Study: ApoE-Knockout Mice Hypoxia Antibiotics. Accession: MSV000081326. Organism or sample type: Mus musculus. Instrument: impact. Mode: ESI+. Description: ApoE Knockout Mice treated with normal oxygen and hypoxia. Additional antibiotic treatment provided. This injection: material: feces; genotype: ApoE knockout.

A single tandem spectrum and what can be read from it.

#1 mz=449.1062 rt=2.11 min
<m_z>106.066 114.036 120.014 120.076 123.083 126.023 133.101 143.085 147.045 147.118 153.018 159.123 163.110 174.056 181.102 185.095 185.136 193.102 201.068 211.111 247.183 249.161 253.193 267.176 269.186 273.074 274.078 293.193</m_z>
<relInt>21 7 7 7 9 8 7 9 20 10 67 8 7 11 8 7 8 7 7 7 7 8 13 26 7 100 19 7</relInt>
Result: Losses from the precursor: C6H8O6 to 273.074. Assigned ions: 193.102 C15H13+, 185.095 C13H13O+, 153.018 C7H5O4+, 143.085 C11H11+. Ion formula C21H21O11+; adduct and structure open.
